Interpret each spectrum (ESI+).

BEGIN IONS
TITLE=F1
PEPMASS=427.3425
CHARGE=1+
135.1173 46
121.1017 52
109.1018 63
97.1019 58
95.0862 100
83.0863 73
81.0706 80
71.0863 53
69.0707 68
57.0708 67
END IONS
Small ions: 109.1018 C8H13+, 97.1019 C7H13+, 95.0862 C7H11+, 83.0863 C6H11+, 81.0706 C6H9+, 71.0863 C5H11+, 69.0707 C5H9+. RT 7.0 min.

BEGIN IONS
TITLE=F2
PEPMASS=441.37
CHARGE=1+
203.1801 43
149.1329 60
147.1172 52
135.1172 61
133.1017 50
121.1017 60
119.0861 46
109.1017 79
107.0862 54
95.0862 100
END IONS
Small ions: 119.0861 C9H11+, 109.1017 C8H13+, 107.0862 C8H11+, 95.0862 C7H11+. RT 7.0 min.

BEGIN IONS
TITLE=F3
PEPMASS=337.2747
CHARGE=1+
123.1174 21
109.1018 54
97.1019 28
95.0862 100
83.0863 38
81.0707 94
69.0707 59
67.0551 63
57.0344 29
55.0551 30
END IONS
Small ions: 109.1018 C8H13+, 97.1019 C7H13+, 95.0862 C7H11+, 83.0863 C6H11+, 81.0707 C6H9+. RT 7.0 min.

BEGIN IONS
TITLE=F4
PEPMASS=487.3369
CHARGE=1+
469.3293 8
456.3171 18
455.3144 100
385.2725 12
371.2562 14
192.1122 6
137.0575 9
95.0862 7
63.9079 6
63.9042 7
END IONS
Small ions: 95.0862 C7H11+. RT 7.0 min.

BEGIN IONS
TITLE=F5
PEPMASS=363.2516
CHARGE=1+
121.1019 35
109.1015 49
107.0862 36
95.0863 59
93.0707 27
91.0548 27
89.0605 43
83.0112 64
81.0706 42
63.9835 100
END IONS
Small ions: 109.1015 C8H13+, 107.0862 C8H11+, 95.0863 C7H11+, 93.0707 C7H9+, 91.0548 C7H7+, 89.0605 C4H9O2+, 81.0706 C6H9+. Possible markers: 91.0548 (benzyl or tropylium), 89.0605 (polyethylene glycol unit). RT 7.0 min.

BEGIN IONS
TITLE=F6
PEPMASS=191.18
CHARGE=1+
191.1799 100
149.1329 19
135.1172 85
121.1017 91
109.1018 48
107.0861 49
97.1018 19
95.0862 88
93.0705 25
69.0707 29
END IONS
Small ions: 109.1018 C8H13+, 107.0861 C8H11+, 97.1018 C7H13+, 95.0862 C7H11+, 93.0705 C7H9+, 69.0707 C5H9+. RT 7.0 min.

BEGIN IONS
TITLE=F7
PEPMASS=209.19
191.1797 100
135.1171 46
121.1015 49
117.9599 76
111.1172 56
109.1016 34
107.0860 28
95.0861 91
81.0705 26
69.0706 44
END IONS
Small ions: 111.1172 C8H15+, 109.1016 C8H13+, 107.0860 C8H11+, 95.0861 C7H11+, 81.0705 C6H9+, 69.0706 C5H9+. RT 7.0 min.

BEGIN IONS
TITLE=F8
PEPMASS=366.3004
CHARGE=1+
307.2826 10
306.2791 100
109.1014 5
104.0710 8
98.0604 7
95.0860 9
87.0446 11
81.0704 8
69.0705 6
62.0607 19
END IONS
Small ions: 109.1014 C8H13+, 104.0710 C4H10NO2+, 98.0604 C5H8NO+, 95.0860 C7H11+, 87.0446 C4H7O2+, 81.0704 C6H9+, 69.0705 C5H9+, 62.0607 C2H8NO+. RT 7.1 min.

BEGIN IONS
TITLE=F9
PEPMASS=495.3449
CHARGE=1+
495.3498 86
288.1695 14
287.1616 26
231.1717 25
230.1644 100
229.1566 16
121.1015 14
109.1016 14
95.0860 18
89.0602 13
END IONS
Small ions: 109.1016 C8H13+, 95.0860 C7H11+, 89.0602 C4H9O2+. RT 7.1 min.

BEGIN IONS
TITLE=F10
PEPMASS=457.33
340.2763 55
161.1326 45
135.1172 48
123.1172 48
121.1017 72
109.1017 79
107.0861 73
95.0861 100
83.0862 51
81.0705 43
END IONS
Small ions: 109.1017 C8H13+, 107.0861 C8H11+, 95.0861 C7H11+, 83.0862 C6H11+, 81.0705 C6H9+. RT 7.1 min.

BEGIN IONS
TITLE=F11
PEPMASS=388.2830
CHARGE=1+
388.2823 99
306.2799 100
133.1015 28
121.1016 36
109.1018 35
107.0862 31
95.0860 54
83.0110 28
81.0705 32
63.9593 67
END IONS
Small ions: 109.1018 C8H13+, 107.0862 C8H11+, 95.0860 C7H11+, 81.0705 C6H9+. RT 7.1 min.

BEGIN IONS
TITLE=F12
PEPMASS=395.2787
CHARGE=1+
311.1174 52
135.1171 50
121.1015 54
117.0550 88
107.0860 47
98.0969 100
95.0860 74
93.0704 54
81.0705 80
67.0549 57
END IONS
Small ions: 117.0550 C5H9O3+, 107.0860 C8H11+, 98.0969 C6H12N+, 95.0860 C7H11+, 93.0704 C7H9+, 81.0705 C6H9+, 67.0549 C5H7+. RT 7.1 min.

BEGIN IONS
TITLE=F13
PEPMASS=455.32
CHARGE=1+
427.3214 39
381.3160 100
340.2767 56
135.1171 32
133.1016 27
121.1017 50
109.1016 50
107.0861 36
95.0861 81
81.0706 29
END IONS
Small ions: 109.1016 C8H13+, 107.0861 C8H11+, 95.0861 C7H11+, 81.0706 C6H9+. RT 7.1 min.

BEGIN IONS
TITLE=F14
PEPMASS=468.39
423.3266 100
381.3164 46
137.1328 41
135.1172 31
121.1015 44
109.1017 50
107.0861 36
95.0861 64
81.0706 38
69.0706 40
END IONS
Ion formula probably C32H51O2+. What was isolated is the M+1 isotope of that ion. RT 7.1 min.

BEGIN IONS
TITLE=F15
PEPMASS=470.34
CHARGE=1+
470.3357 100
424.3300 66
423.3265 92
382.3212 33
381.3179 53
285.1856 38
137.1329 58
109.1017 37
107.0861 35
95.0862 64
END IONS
Small ions: 137.1329 C10H17+, 109.1017 C8H13+, 107.0861 C8H11+, 95.0862 C7H11+. RT 7.1 min.

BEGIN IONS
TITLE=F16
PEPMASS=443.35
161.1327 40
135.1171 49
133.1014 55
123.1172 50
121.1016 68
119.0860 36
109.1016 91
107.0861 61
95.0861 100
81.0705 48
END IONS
Small ions: 119.0860 C9H11+, 109.1016 C8H13+, 107.0861 C8H11+, 95.0861 C7H11+, 81.0705 C6H9+. RT 7.1 min.

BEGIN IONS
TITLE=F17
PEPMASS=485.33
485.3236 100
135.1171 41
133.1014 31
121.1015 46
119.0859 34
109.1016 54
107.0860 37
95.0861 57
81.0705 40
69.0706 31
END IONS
Small ions: 119.0859 C9H11+, 109.1016 C8H13+, 107.0860 C8H11+, 95.0861 C7H11+, 81.0705 C6H9+, 69.0706 C5H9+. RT 7.1 min.

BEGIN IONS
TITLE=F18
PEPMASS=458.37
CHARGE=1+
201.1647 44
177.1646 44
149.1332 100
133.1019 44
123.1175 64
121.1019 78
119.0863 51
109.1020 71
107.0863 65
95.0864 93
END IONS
Ion C30H49O3+, likely [M+H]+ of C30H48O3; structure open. What was isolated is the M+1 isotope of that ion. RT 7.1 min.

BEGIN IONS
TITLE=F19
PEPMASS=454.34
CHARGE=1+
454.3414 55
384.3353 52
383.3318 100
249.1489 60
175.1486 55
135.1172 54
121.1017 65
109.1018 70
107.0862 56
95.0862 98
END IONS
Ion formula C30H45O3+; adduct and structure open. What was isolated is the M+1 isotope of that ion. RT 7.2 min.

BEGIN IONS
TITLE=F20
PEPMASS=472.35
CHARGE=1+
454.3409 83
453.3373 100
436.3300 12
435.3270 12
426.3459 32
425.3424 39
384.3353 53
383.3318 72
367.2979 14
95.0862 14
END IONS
Small ions: 95.0862 C7H11+. RT 7.2 min.

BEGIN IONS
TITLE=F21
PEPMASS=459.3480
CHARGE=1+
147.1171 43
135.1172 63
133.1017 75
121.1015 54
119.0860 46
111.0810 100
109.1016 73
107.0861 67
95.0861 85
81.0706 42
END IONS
Small ions: 119.0860 C9H11+, 111.0810 C7H11O+, 109.1016 C8H13+, 107.0861 C8H11+, 95.0861 C7H11+, 81.0706 C6H9+. RT 7.2 min.

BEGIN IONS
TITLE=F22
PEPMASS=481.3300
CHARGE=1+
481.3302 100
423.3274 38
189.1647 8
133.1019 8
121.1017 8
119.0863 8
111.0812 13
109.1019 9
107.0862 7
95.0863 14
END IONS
Small ions: 119.0863 C9H11+, 111.0812 C7H11O+, 109.1019 C8H13+, 107.0862 C8H11+, 95.0863 C7H11+. RT 7.2 min.

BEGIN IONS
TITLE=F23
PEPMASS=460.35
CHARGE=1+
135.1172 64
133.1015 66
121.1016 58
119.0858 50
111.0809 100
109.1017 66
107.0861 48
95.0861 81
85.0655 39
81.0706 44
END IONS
Ion formula C29H47O4+; adduct and structure open. What was isolated is the M+1 isotope of that ion. RT 7.2 min.

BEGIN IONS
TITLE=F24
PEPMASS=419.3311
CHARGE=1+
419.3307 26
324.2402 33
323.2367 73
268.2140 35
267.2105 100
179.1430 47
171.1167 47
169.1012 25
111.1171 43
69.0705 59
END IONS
Small ions: 171.1167 C13H15+, 169.1012 C13H13+, 111.1171 C8H15+, 69.0705 C5H9+. RT 7.2 min.

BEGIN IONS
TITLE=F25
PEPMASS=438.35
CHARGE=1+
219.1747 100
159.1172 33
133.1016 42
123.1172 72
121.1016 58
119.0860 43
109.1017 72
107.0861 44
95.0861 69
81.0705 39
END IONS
Small ions: 119.0860 C9H11+, 109.1017 C8H13+, 107.0861 C8H11+, 95.0861 C7H11+, 81.0705 C6H9+. RT 7.2 min.

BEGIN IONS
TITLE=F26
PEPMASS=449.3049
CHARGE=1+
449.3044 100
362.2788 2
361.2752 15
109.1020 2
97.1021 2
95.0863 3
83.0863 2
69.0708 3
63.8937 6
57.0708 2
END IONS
Small ions: 109.1020 C8H13+, 95.0863 C7H11+, 83.0863 C6H11+. RT 7.3 min.

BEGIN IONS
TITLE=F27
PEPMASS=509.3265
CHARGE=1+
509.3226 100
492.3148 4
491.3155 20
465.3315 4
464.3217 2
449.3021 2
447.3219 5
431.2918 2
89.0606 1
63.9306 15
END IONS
Small ions: 89.0606 C4H9O2+. RT 7.3 min.

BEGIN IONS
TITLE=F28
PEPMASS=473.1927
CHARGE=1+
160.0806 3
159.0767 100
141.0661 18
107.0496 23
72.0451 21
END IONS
Small ions: 159.0767 C6H11N2O3+, 141.0661 C6H9N2O2+, 107.0496 C7H7O+, 72.0451 C3H6NO+. RT 7.3 min.

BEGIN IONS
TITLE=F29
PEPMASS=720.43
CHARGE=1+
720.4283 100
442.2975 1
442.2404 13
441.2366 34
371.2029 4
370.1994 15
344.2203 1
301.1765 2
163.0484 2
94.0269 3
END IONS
Tentatively Antioxidant 697, CC(C)(C)c1cc(CCC(=O)OCCNC(=O)C(=O)NCCOC(=O)CCc2cc(C(C)(C)C)c(O)c(C(C)(C)C)c2)cc(C(C)(C)C)c1O or a related isomer (C40H60N2O8, [M+Na]+). What was isolated is the M+1 isotope of that ion. RT 7.3 min.

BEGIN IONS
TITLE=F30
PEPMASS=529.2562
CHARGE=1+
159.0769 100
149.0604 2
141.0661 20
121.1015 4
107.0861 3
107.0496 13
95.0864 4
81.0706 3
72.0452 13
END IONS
Small ions: 159.0769 C6H11N2O3+, 141.0661 C6H9N2O2+, 107.0496 C7H7O+, 72.0452 C3H6NO+. RT 7.3 min.

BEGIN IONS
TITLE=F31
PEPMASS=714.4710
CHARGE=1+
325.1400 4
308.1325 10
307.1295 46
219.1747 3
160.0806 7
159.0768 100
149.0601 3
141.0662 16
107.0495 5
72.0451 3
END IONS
Small ions: 159.0768 C6H11N2O3+, 141.0662 C6H9N2O2+. RT 7.3 min.

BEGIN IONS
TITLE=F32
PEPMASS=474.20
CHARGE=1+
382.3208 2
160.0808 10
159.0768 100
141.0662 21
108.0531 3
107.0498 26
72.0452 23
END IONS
Small ions: 159.0768 C6H11N2O3+, 141.0662 C6H9N2O2+, 107.0498 C7H7O+, 72.0452 C3H6NO+. RT 7.3 min.

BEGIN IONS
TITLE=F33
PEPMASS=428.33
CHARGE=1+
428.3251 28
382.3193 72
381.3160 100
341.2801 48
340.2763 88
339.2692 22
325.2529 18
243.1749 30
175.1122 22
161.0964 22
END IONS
Unassigned. RT 7.3 min.

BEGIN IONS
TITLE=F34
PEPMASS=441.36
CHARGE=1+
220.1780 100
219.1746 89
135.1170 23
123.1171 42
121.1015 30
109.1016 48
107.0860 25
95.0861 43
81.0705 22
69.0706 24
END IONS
Small ions: 109.1016 C8H13+, 107.0860 C8H11+, 95.0861 C7H11+, 81.0705 C6H9+, 69.0706 C5H9+. RT 7.3 min.

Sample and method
Species: Euphorbiaceae
MS platform: Q-Exactive Plus
Preparation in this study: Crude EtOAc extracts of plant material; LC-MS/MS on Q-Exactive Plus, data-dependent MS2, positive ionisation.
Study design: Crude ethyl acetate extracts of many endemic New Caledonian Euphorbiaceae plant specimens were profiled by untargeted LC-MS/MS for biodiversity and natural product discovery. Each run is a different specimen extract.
Extract: ethyl acetate
Method: Q-Exactive Plus, ddMS2, positive mode
Setting: New Caledonia
Material: plant crude extract
Project: New Caledonian Euphorbiaceae part2
